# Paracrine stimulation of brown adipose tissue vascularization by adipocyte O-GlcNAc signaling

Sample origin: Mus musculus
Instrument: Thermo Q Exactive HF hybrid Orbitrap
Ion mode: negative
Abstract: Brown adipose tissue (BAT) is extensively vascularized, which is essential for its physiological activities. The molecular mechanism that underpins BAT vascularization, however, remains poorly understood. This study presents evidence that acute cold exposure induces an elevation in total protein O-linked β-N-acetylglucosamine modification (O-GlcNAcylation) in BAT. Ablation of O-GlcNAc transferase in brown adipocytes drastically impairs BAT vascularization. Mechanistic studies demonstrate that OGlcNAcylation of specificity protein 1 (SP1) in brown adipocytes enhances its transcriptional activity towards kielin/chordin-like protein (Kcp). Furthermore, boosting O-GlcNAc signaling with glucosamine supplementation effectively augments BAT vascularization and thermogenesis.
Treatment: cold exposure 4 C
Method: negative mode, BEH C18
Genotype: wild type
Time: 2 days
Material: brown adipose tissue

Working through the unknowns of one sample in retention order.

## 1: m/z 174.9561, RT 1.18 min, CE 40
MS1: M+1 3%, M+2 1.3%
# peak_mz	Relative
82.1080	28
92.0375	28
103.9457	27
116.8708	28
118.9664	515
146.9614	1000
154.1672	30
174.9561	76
Likely inorganic or metal-containing ion. (p = 0.65)

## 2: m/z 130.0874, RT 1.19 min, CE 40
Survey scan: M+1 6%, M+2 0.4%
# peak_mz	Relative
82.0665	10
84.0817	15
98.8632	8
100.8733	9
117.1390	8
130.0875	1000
Fragments: 84.0817 C5H10N-, 82.0665 C5H8N-. Ion formula C6H12NO2-; adduct and structure open.

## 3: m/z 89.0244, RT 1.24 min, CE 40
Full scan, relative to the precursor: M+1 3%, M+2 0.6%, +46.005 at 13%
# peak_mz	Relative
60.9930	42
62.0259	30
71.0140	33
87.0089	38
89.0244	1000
Tentatively Dihydroxyacetone, O=C(CO)CO or a related isomer (C3H6O3, [M-H]-). (p = 0.52).
Ranked candidates for C3H6O3 [M-H]-: Dihydroxyacetone, O=C(CO)CO 0.47; Glyceraldehyde, O=CC(O)CO 0.12; Lactic acid, CC(O)C(=O)O 0.11; not listed 0.30

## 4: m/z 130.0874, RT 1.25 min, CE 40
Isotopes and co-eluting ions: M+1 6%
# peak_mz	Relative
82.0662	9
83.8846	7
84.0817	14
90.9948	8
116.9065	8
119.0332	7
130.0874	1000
Fragment formulas: 84.0817 C5H10N-, 82.0662 C5H8N-. Ion formula C6H12NO2-; adduct and structure open.

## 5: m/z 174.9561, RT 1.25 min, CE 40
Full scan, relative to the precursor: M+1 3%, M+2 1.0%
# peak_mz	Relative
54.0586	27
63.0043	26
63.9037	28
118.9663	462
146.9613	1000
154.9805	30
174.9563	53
Probably not a sample metabolite as such: calcium adduct ion, CaC3H3O6-. This scan alone may not settle the call. (p = 0.87)

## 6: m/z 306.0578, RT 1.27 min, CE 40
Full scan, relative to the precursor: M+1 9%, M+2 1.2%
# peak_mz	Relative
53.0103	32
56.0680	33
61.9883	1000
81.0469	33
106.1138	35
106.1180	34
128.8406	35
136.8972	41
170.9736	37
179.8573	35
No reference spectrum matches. Ranked ion formulas (unconfirmed): C9H12N3O9- (score 0.38, explains 37%).

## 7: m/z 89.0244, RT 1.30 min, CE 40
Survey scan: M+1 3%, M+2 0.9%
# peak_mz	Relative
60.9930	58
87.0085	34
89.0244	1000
Tentatively Dihydroxyacetone, O=C(CO)CO or a related isomer (C3H6O3, [M-H]-). This scan alone may not settle the call. (p = 0.60).
Ranked candidates for C3H6O3 [M-H]-: Dihydroxyacetone, O=C(CO)CO 0.44; 3-methyloxirane-2,2-diol, CC1OC1(O)O 0.11; Glyceraldehyde, O=CC(O)CO 0.04; not listed 0.41

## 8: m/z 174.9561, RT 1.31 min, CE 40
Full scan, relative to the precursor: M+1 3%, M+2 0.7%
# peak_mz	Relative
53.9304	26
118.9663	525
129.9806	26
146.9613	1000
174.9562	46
Likely inorganic or metal-containing ion. (p = 0.65)

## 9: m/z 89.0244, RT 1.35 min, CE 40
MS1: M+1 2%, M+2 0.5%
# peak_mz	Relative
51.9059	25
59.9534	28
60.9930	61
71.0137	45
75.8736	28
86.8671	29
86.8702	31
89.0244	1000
Peaks explained: 71.0137 C3H3O2-, 60.9930 CHO3-. Tentatively Dihydroxyacetone, O=C(CO)CO or a related isomer (C3H6O3, [M-H]-).

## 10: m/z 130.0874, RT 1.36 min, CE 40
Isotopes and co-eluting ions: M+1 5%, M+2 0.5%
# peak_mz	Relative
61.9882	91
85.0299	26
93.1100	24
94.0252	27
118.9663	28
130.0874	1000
Tentative composition C6H12NO2-.

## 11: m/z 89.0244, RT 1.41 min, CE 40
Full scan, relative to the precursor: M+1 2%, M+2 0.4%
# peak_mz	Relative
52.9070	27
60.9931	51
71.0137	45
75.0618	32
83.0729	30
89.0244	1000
Assigned ions: 71.0137 C3H3O2-, 60.9931 CHO3-. Tentatively Dihydroxyacetone, O=C(CO)CO or a related isomer (C3H6O3, [M-H]-). (p = 0.52).
Ranked candidates for C3H6O3 [M-H]-: Dihydroxyacetone, O=C(CO)CO 0.48; 3-methyloxirane-2,2-diol, CC1OC1(O)O 0.12; Glyceraldehyde, O=CC(O)CO 0.08; not listed 0.32

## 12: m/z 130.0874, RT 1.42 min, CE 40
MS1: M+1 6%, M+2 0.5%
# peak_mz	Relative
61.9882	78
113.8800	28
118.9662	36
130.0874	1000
Ion formula C6H12NO2-; adduct and structure open.

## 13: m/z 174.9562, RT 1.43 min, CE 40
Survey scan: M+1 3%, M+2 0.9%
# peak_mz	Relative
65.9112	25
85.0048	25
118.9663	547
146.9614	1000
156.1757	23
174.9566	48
Likely inorganic or metal-containing ion. (p = 0.65)

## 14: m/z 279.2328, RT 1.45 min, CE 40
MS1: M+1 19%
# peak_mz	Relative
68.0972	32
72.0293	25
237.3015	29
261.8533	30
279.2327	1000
Tentative composition C18H31O2-.

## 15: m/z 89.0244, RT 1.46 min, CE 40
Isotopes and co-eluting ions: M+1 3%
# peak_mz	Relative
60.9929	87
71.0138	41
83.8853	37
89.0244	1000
Assigned ions: 71.0138 C3H3O2-, 60.9929 CHO3-. Likely formula C3H6O3 ([M-H]-, ion C3H5O3-). (p = 0.84).
Ranked candidates for C3H6O3 [M-H]-: 3-methyloxirane-2,2-diol, CC1OC1(O)O 0.30; Dihydroxyacetone, O=C(CO)CO 0.11; Lactic acid, CC(O)C(=O)O 0.10; not listed 0.49

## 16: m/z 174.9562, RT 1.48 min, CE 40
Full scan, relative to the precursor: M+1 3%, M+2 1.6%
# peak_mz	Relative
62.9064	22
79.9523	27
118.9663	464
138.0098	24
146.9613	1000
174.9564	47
Likely inorganic or metal-containing ion. (p = 0.65)

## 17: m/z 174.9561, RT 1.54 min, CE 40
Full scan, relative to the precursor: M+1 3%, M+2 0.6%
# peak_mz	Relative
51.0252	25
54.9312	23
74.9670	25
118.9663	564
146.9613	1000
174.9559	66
Likely inorganic or metal-containing ion. This scan alone may not settle the call. (p = 0.78)

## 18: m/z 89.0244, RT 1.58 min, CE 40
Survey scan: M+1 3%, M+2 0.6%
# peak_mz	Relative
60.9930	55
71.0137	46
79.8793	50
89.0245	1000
Fragments: 71.0137 C3H3O2-, 60.9930 CHO3-. Likely formula C3H6O3 ([M-H]-, ion C3H5O3-). (p = 0.81).
Ranked candidates for C3H6O3 [M-H]-: 3-methyloxirane-2,2-diol, CC1OC1(O)O 0.30; Dihydroxyacetone, O=C(CO)CO 0.11; Lactic acid, CC(O)C(=O)O 0.09; not listed 0.50

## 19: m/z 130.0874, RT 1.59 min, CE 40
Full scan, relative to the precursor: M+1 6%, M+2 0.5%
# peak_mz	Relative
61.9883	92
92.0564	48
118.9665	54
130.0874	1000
Ion formula C6H12NO2-; adduct and structure open.
